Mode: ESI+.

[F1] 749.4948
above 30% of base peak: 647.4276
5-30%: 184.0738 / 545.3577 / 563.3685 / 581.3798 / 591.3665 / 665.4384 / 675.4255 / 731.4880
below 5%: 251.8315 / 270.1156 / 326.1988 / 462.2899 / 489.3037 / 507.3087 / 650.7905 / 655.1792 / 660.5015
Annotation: Formula candidates: C41H69N2O10+ 0.69. The first would be C41H68N2O10 as [M+H]+. Assuming C41H69N2O10+: assigned ions: 731.4880 C41H67N2O9+, 675.4255 C37H59N2O9+, 647.4276 C36H59N2O8+, 591.3665 C32H51N2O8+, 581.3798 C31H53N2O8+, 563.3685 C31H51N2O7+, 545.3577 C31H49N2O6+. Observed at 16.0 min.

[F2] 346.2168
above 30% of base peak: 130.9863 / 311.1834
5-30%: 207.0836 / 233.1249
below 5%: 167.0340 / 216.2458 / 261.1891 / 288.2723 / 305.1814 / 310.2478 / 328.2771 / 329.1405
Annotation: Tentative composition C24H28NO+. This scan alone may not settle the call. Observed at 16.1 min.

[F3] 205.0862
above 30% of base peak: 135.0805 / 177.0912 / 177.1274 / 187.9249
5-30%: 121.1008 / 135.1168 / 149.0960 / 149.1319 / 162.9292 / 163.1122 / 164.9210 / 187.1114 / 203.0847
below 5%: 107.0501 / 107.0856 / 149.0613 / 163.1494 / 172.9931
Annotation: Tentative composition C12H13O3+. This spectrum alone may not be enough to confirm it. Observed at 15.8 min.

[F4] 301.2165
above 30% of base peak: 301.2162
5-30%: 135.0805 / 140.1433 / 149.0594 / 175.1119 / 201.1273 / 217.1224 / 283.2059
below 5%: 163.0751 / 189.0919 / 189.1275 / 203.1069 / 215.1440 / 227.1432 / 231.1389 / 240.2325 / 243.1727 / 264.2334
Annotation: Ion C20H29O2+, likely [M+H]+ of C20H28O2; structure open. Confidence 0.79. Observed at 15.8 min.
Peaks: 301.2162 C20H29O2+ precursor; 283.2059 C20H27O+ loss of H2O; 231.1389 C15H19O2+ loss of C5H10; 227.1432 C16H19O+ loss of C4H10O; 217.1224 C14H17O2+ loss of C6H12; 215.1440 C15H19O+ loss of C5H10O; 203.1069 C13H15O2+ loss of C7H14; 201.1273 C14H17O+ loss of C6H12O; 189.1275 C13H17O+ loss of C7H12O; 189.0919 C12H13O2+ loss of C8H16; 175.1119 C12H15O+ loss of C8H14O; 163.0751 C10H11O2+ loss of C10H18; 149.0594 C9H9O2+ loss of C11H20; 135.0805 C9H11O+ loss of C11H18O

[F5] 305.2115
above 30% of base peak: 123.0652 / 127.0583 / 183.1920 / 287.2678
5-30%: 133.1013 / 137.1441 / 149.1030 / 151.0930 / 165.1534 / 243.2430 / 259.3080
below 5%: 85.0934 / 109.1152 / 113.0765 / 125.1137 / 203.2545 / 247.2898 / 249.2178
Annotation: The ion is C19H29O3+. This scan alone may not settle the call. Some main peaks are unassigned, so the spectrum may be mixed. Observed at 15.8 min.

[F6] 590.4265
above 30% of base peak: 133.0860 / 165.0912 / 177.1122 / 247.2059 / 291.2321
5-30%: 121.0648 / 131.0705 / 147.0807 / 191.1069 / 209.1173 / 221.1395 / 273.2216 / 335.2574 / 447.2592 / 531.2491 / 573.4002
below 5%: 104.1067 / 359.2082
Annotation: [M+NH4]+ of C31H56O9; a weak lead is CCCCCCCCCc1ccc(OCCOCCOCCOCCOCCOCCOCCOCCO)cc1 or something close to it. Likely class: Phenol ethers. Confidence 0.52. Observed at 15.9 min.
Chance of each structure for C31H56O9 [M+NH4]+: CCCCCCCCCc1ccc(OCCOCCOCCOCCOCCOCCOCCOCCO)cc1 (36%); CCCCCCC(C)(C)c1ccc(OCCOCCOCCOCCOCCOCCOCCOCCO)cc1 (8%); CCCCC(CCCC)c1ccc(OCCOCCOCCOCCOCCOCCOCCOCCO)cc1 (4%); CCC(C)CCC(CC)c1ccc(OCCOCCOCCOCCOCCOCCOCCOCCO)cc1 (4%); not listed (48%)
Peaks: 573.4002 C31H57O9+ loss of NH3; 447.2592 C22H39O9+ loss of C9H21N; 359.2082 C18H31O7+; 291.2321 C19H31O2+; 273.2216 C19H29O+; 247.2059 C17H27O+; 209.1173 C12H17O3+; 191.1069 C12H15O2+; 165.0912 C10H13O2+; 147.0807 C10H11O+; 131.0705 C6H11O3+; 121.0648 C8H9O+

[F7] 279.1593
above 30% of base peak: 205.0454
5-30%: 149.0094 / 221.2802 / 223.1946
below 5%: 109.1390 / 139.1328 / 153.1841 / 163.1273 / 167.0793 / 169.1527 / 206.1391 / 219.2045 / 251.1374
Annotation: The ion is C16H23O4+. This scan alone may not settle the call. Some main peaks are unassigned, so the spectrum may be mixed. Observed at 15.9 min.

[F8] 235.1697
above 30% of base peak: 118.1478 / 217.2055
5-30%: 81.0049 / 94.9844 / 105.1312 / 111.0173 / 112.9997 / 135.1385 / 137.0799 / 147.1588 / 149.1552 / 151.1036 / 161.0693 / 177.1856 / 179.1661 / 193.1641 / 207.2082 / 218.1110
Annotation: Tentative composition C15H23O2+. This scan alone may not settle the call. Some main peaks are unassigned, so the spectrum may be mixed. Observed at 16.1 min.

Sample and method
Organism: Homo sapiens
Mass spectrometer: LTQ Orbitrap Velos
Study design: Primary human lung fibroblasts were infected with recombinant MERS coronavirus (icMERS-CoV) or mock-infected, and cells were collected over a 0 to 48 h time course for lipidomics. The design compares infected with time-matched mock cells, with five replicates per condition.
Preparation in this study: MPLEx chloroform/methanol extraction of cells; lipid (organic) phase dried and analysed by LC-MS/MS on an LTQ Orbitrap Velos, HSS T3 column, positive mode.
Sample metadata: method: lipidomics LC-MS/MS, positive mode, HSS T3, LTQ Orbitrap Velos; treatment: mock infection (no virus); material: primary lung fibroblasts; time: 0 h
Project: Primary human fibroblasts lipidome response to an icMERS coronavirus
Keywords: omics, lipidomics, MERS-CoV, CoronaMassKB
